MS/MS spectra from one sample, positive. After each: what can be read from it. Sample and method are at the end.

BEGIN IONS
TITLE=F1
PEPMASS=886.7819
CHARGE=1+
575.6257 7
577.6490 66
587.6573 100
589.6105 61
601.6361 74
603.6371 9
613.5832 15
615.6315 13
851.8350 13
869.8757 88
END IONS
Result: Ion formula probably C56H104NO6+. RT 4219 s.

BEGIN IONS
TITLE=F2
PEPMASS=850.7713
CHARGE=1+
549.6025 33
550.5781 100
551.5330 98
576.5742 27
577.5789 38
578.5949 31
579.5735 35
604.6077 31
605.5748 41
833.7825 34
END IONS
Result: Ion formula probably C53H102NO6+. The selected precursor is its M+2 isotope peak. RT 4224 s.

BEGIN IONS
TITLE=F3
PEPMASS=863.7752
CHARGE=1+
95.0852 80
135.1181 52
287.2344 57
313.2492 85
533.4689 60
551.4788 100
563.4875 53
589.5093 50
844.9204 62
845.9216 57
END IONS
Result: Ion formula probably C53H103N2O6+. This ion alone may not settle the call. RT 4224 s.

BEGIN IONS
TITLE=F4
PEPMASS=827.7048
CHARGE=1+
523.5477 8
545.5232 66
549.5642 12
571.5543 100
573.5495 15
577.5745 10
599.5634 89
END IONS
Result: The ion is C51H96NaO6+. A better scan would help confirm this. RT 4225 s.

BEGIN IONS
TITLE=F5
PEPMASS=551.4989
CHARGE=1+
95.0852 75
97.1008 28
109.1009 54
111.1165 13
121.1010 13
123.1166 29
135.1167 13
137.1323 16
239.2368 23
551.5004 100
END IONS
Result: Ion formula probably C35H67O4+. A better scan would help confirm this. (p = 0.78). RT 4227 s.
Annotated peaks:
- 95.0852 C7H11+
- 97.1008 C7H13+
- 109.1009 C8H13+
- 111.1165 C8H15+
- 121.1010 C9H13+
- 123.1166 C9H15+
- 135.1167 C10H15+
- 137.1323 C10H17+
- 239.2368 C16H31O+
- 551.5004 C35H67O4+ (precursor)

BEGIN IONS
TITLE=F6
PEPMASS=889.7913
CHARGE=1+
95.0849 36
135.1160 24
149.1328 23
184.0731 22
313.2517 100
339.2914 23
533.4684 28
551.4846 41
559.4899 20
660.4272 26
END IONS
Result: Fragments with one fitting formula: 149.1328 C11H17+, 135.1160 C10H15+, 95.0849 C7H11+. Formula: undetermined. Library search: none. RT 4227 s.

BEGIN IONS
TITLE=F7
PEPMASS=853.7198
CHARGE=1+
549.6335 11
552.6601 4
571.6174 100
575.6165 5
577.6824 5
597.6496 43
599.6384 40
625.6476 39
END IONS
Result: Ion formula probably C53H98NaO6+. RT 4229 s.
Annotated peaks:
- 549.6335 C39H81+
- 571.6174 C41H79+
- 625.6476 C41H85O3+

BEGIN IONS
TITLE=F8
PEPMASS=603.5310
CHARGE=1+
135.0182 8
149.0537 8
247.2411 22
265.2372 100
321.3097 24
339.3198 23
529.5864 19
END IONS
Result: The ion is C39H71O4+. A better scan would help confirm this. Some main peaks are unassigned, so the spectrum may be mixed. RT 4231 s.

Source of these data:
Organism: Homo sapiens
Acquired on: LTQ Orbitrap Velos
This injection: method: lipidomics, positive mode; time: 18 hours; treatment: MERS-CoV delta16 mutant infection; material: Calu-3 2B4 cells
Data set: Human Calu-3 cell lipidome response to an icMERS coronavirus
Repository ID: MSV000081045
